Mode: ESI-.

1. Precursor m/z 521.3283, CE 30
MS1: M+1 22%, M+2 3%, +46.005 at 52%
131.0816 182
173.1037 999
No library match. No confident formula. RT = 9.4 min

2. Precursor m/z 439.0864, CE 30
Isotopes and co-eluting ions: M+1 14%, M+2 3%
78.9578 197 O3P-
96.9684 999 H2O4P-
Tentative composition C12H24O15P-. (p = 0.67). RT = 9.4 min

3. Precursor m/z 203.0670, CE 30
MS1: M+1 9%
74.0235 425 C2H4NO2- (C5H7NO3 lost)
82.0286 59 C4H4NO- (C3H7NO4 lost)
85.0394 56 C3H5N2O- (C4H6O4 lost)
113.0345 58 C4H5N2O2- (C3H6O3 lost)
128.0343 999 C5H6NO3- (C2H5NO2 lost)
131.0453 70 C4H7N2O3- (C3H4O2 lost)
141.0660 856 C6H9N2O2- (CH2O3 lost)
167.0450 111 C7H7N2O3- (2 H2O lost)
185.0563 795 C7H9N2O4- (H2O lost)
Tentative composition C7H11N2O5-. This spectrum alone may not be enough to confirm it. (p = 0.68). RT = 9.3 min

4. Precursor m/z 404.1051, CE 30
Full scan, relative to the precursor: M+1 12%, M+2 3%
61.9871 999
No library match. No confident formula. RT = 9.4 min

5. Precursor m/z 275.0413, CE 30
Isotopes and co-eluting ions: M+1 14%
85.0283 55 C4H5O2- (C6H6O7 lost)
113.0233 58 C5H5O3- (C5H6O6 lost)
125.0230 87 C6H5O3- (C4H6O6 lost)
127.0026 100 C5H3O4- (C5H8O5 lost)
128.0343 138
129.0188 73 C5H5O4- (C5H6O5 lost)
146.0448 130
151.0027 138
167.0342 59 C8H7O4- (C2H4O5 lost)
169.0136 65 C7H5O5- (C3H6O4 lost)
178.9980 999
195.0290 68 C9H7O5- (CH4O4 lost)
239.0200 76 C10H7O7- (2 H2O lost)
275.0410 330 C10H11O9- (precursor)
Tentative composition C10H11O9-. (p = 0.66). RT = 9.3 min

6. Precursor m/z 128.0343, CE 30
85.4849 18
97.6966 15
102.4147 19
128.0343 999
Tentative composition C5H6NO3-. A better scan would help confirm this. RT = 9.4 min

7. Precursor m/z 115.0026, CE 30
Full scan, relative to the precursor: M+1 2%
51.0800 51
53.1237 49
54.4980 65
60.7593 62
70.1884 59
71.0126 999 C3H3O2- (CO2 lost)
115.0028 88 C4H3O4- (precursor)
C4H3O4-; most likely C4H4O4 as [M-H]-. No structure assigned. A better scan would help confirm this. (p = 0.79). RT = 9.4 min.
Ranked candidates for C4H4O4 [M-H]-: Fumaric acid, O=C(O)C=CC(=O)O: 31%; 2-oxooxetane-3-carboxylic acid, O=C(O)C1COC1=O: 5%; 3-hydroxy-4-oxobut-2-enoic acid, O=CC(O)=CC(=O)O: 3%; other: 61%

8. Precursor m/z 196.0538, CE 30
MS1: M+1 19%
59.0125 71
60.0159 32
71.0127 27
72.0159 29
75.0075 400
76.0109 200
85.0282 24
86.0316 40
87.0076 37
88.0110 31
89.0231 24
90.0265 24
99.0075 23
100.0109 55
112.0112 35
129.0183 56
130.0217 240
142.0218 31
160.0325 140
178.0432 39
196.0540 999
Ion formula C6H11O7-; adduct and structure open. What was isolated is the M+1 isotope of that ion. RT = 9.4 min

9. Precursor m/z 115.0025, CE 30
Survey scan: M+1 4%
71.0125 999 C3H3O2- (CO2 lost)
115.0026 134 C4H3O4- (precursor)
C4H3O4-; most likely C4H4O4 as [M-H]-. No structure assigned. A better scan would help confirm this. (p = 0.78). RT = 9.4 min.
Ranked candidates for C4H4O4 [M-H]-: Fumaric acid, O=C(O)C=CC(=O)O: 33%; 3-hydroxy-4-oxobut-2-enoic acid, O=CC(O)=CC(=O)O: 3%; other: 64%

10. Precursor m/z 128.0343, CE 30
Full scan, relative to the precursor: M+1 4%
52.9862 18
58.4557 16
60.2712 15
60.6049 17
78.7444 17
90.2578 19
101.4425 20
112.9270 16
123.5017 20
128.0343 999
Ion formula C5H6NO3-; adduct and structure open. A better scan would help confirm this. RT = 9.4 min

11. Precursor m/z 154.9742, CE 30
78.9578 999 O3P- metaphosphate
94.0481 48
96.9685 152 H2O4P- dihydrogen phosphate
138.0384 62
154.9742 84 C2H4O6P- (precursor)
Likely 2-Phosphoglycolic Acid, O=C(O)COP(=O)(O)O (C2H5O6P, [M-H]-). Likely class: Organic phosphoric acids and derivatives. (p = 0.77). RT = 9.3 min.
Ranked candidates for C2H5O6P [M-H]-: 2-Phosphoglycolic Acid, O=C(O)COP(=O)(O)O: 77%; other: 23%

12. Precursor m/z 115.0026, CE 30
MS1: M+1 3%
71.0125 999 C3H3O2- (CO2 lost)
73.5306 60
89.3435 68
115.0032 72 C4H3O4- (precursor)
C4H3O4-; most likely C4H4O4 as [M-H]-. No structure assigned. A better scan would help confirm this. (p = 0.84). RT = 9.3 min

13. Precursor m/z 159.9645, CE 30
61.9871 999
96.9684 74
Reads as salt cluster ion (H3NO7P-). (p = 0.97). RT = 9.3 min

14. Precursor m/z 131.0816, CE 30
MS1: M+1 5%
83.0604 15 C4H7N2- (CH4O2 lost)
108.9773 8
131.0816 999 C5H11N2O2- (precursor)
Ion formula C5H11N2O2-; adduct and structure open. Likely class: Carboxylic acids and derivatives. A better scan would help confirm this. (p = 0.98). RT = 9.4 min

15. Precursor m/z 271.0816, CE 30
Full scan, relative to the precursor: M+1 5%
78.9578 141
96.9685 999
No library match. Candidate ion formulas, none certain: C6H16N4O6P-, score 0.23. RT = 9.4 min

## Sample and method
Species: Arabidopsis thaliana
MS platform: Thermo Q Exactive HF hybrid Orbitrap
Method: HILIC amide, negative mode
Material: plant tissue
Title: Arabidopsis Nit1 knockout metabolomics
